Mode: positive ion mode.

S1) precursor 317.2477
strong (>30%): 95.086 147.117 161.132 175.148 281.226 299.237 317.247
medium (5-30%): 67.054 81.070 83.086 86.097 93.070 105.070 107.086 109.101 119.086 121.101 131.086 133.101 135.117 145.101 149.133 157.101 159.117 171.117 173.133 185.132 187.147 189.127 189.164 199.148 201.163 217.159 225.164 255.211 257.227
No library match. Formula: undetermined. Neutral losses: H2O to 299.237, 2 H2O to 281.226, C2H4O2 to 257.227. Low-mass fragments fit 173.133 C13H17+, 171.117 C13H15+, 161.132 C12H17+, 159.117 C12H15+, 157.101 C12H13+, 149.133 C11H17+, 131.086 C10H11+, 119.086 C9H11+, 109.101 C8H13+, 107.086 C8H11+, 105.070 C8H9+, 95.086 C7H11+, 93.070 C7H9+, 86.097 C5H12N+, 83.086 C6H11+, 81.070 C6H9+, 67.054 C5H7+. Observed at 2.7 min.

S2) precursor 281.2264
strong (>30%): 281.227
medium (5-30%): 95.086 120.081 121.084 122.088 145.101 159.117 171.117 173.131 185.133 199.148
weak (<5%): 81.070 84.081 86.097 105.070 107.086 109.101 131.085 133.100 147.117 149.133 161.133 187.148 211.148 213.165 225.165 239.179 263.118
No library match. Formula: undetermined. Neutral losses: C3H6 to 239.179, C5H8 to 213.165. Low-mass fragments fit 171.117 C13H15+, 159.117 C12H15+, 131.085 C10H11+, 109.101 C8H13+, 107.086 C8H11+, 105.070 C8H9+, 95.086 C7H11+, 81.070 C6H9+. Observed at 2.7 min.

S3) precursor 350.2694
strong (>30%): 85.065 [C5H9O+] 279.211 [C21H27+] 297.221 [C21H29O+] 350.269 [C21H36NO3+ precursor]
medium (5-30%): 81.070 [C6H9+] 95.086 [C7H11+] 105.070 [C8H9+] 107.085 [C8H11+] 109.101 [C8H13+] 119.086 [C9H11+] 121.101 131.086 [C10H11+] 133.101 135.117 145.101 147.117 149.132 [C11H17+] 157.101 [C12H13+] 159.117 [C12H15+] 161.133 [C12H17+] 171.117 [C13H15+] 173.132 [C13H17+] 183.117 [C14H15+] 185.132 [C14H17+] 187.112 [C13H15O+] 189.127 [C13H17O+] 197.132 199.148 213.164 215.143 223.148 227.179 241.159 253.195 [C19H25+] 255.211 [C19H27+] 315.232 [C21H31O2+]
C21H36NO3+; most likely C21H32O3 as [M+NH4]+. No structure assigned. Class: Steroids and steroid derivatives. Estimated probability 0.73. Observed at 2.7 min.
Candidates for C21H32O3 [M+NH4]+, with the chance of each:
- 11alpha-Hydroxy-5beta-pregnane-3,20-dione, CC(=O)C1CCC2C3CCC4CC(=O)CCC4(C)C3C(O)CC12C 10%
- CC(=O)C1CCC2C3CC4OC45CC(O)CCC5(C)C3CCC12C 6%
- none of these 84%

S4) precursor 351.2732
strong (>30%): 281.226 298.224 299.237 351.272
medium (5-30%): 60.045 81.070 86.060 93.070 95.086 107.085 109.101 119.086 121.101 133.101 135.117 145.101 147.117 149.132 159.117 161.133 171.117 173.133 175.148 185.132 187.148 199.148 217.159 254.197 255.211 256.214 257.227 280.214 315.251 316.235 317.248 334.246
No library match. Formula: undetermined. Neutral losses: NH3 to 334.246. Low-mass fragments fit 161.133 C12H17+, 149.132 C11H17+, 119.086 C9H11+, 109.101 C8H13+, 107.085 C8H11+, 95.086 C7H11+, 93.070 C7H9+, 86.060 C4H8NO+, 81.070 C6H9+, 60.045 C2H6NO+. Observed at 2.8 min.

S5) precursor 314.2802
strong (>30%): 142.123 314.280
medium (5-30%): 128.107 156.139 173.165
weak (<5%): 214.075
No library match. Formula candidates: C17H36N3O2+ (67% of fragment height). The first would be C17H35N3O2 as [M+H]+. If C17H36N3O2+: assigned ions: 173.165 C9H21N2O+, 156.139 C9H18NO+, 142.123 C8H16NO+, 128.107 C7H14NO+. Observed at 3.0 min.

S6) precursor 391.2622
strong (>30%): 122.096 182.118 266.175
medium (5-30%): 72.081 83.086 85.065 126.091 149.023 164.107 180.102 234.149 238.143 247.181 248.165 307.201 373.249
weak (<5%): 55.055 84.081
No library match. Formula candidates: C19H39N2O4S+ (56% of fragment height). Low-mass fragments fit 164.107 C10H14NO+, 126.091 C7H12NO+, 122.096 C8H12N+, 85.065 C5H9O+, 83.086 C6H11+, 72.081 C4H10N+. Observed at 3.0 min.

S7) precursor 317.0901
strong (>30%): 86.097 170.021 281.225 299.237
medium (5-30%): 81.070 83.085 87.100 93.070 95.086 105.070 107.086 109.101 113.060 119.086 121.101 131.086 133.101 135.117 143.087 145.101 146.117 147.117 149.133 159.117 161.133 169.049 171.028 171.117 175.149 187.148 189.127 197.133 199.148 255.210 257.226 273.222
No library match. Formula: undetermined. Low-mass fragments fit 169.049 C8H9O4+, 146.117 C7H16NO2+, 131.086 C10H11+, 119.086 C9H11+, 113.060 C6H9O2+, 109.101 C8H13+, 107.086 C8H11+, 105.070 C8H9+, 95.086 C7H11+, 93.070 C7H9+, 86.097 C5H12N+, 83.085 C6H11+, 81.070 C6H9+. Commonly read as 86.097 (leucine or isoleucine immonium), though other structures fit. Observed at 3.1 min.

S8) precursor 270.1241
strong (>30%): 145.076 [C9H9N2+] 270.124 [C15H16N3O2+ precursor]
medium (5-30%): 83.086 [C6H11+] 126.091 [C7H12NO+] 130.065 [C9H8N+] 141.066 [C6H9N2O2+] 225.139 253.133
weak (<5%): 55.055 [C4H7+] 118.065 [C8H8N+]
Best ion formula, uncertain: C15H16N3O2+. Estimated probability 0.67. Observed at 3.1 min.

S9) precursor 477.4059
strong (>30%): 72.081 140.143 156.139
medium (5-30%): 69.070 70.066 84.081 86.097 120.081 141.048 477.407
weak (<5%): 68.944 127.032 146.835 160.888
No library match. Formula candidates: C29H53N2O3+ (77% of fragment height). The first would be C29H52N2O3 as [M+H]+. If C29H53N2O3+: fragment formulas: 156.139 C9H18NO+, 140.143 C9H18N+, 120.081 C8H10N+, 86.097 C5H12N+, 84.081 C5H10N+, 72.081 C4H10N+, 70.066 C4H8N+, 69.070 C5H9+. Observed at 3.1 min.

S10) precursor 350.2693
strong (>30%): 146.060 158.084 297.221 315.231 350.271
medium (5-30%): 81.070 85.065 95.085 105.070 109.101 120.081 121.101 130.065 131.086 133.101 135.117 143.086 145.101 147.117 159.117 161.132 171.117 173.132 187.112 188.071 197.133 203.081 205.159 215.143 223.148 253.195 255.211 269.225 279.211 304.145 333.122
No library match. Formula: undetermined. Low-mass fragments fit 173.132 C13H17+, 143.086 C11H11+, 131.086 C10H11+, 130.065 C9H8N+, 120.081 C8H10N+, 109.101 C8H13+, 105.070 C8H9+, 95.085 C7H11+, 85.065 C5H9O+, 81.070 C6H9+. Commonly read as 130.065 (indole methylene), though other structures fit. Observed at 3.1 min.

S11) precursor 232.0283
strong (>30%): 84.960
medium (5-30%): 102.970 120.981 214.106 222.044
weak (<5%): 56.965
Likely inorganic or metal-containing ion. Estimated probability 0.80. Observed at 3.2 min.

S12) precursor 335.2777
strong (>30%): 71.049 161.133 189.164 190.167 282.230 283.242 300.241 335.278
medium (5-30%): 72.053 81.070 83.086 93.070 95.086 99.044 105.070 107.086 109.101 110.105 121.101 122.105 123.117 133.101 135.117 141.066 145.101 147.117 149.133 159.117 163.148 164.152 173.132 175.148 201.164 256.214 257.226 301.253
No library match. Formula: undetermined. Neutral losses: H2O + NH3 to 300.241. Low-mass fragments fit 163.148 C12H19+, 161.133 C12H17+, 149.133 C11H17+, 123.117 C9H15+, 109.101 C8H13+, 107.086 C8H11+, 105.070 C8H9+, 99.044 C5H7O2+, 95.086 C7H11+, 93.070 C7H9+, 83.086 C6H11+, 81.070 C6H9+, 71.049 C4H7O+. Observed at 3.2 min.

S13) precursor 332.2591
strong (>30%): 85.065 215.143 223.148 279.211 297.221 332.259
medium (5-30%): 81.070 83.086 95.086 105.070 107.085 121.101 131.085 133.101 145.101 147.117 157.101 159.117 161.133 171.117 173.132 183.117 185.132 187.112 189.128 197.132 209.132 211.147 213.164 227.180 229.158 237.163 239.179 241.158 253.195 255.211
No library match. Formula candidates: C21H34NO2+ (90% of fragment height). The first would be C21H33NO2 as [M+H]+. If C21H34NO2+: fragments: 297.221 C21H29O+, 279.211 C21H27+, 255.211 C19H27+, 253.195 C19H25+, 239.179 C18H23+, 237.163 C18H21+, 229.158 C16H21O+, 227.180 C17H23+, 215.143 C15H19O+, 213.164 C16H21+, 189.128 C13H17O+, 187.112 C13H15O+, 185.132 C14H17+, 173.132 C13H17+, 171.117 C13H15+, 161.133 C12H17+, 159.117 C12H15+, 157.101 C12H13+, 131.085 C10H11+, 107.085 C8H11+, 105.070 C8H9+, 95.086 C7H11+, 85.065 C5H9O+, 83.086 C6H11+, 81.070 C6H9+. Neutral losses: H2O + NH3 to 297.221. Observed at 3.3 min.

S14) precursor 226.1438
strong (>30%): 194.118 [C11H16NO2+]
medium (5-30%): 55.055 [C4H7+] 97.101 [C7H13+] 124.112 [C8H14N+] 138.128 [C9H16N+] 152.107 [C9H14NO+] 166.123 [C10H16NO+]
weak (<5%): 98.060 [C5H8NO+] 126.091 [C7H12NO+] 226.145 [C12H20NO3+ precursor]
C12H20NO3+; most likely C12H19NO3 as [M+H]+. No structure assigned. Estimated probability 0.88. Observed at 3.3 min.

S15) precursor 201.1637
strong (>30%): 127.095 201.164 [C15H21+ precursor]
medium (5-30%): 83.086 [C6H11+] 84.089 95.086 [C7H11+] 105.070 [C8H9+] 107.086 [C8H11+] 119.086 [C9H11+] 126.091 131.085 [C10H11+] 145.101 159.117 [C12H15+] 173.133 [C13H17+]
weak (<5%): 55.055 [C4H7+] 56.058 81.070 [C6H9+] 91.054 [C7H7+] 93.070 [C7H9+] 109.101 [C8H13+] 117.070 [C9H9+] 121.101 133.101 172.125
The ion is C15H21+. Estimated probability 1.00. Observed at 3.3 min.

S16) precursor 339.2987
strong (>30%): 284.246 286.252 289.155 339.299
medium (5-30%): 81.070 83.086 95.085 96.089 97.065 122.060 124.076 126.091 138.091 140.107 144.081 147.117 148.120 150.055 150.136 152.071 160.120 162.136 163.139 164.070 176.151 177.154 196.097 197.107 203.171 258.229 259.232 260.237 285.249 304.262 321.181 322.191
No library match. Formula: undetermined. Neutral losses: H2O + NH3 to 304.262. Low-mass fragments fit 140.107 C8H14NO+, 138.091 C8H12NO+, 126.091 C7H12NO+, 124.076 C7H10NO+, 122.060 C7H8NO+, 97.065 C6H9O+, 95.085 C7H11+, 83.086 C6H11+, 81.070 C6H9+. Observed at 3.3 min.

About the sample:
Source given for the study: environmental samples
Instrument: Q Exactive
Method: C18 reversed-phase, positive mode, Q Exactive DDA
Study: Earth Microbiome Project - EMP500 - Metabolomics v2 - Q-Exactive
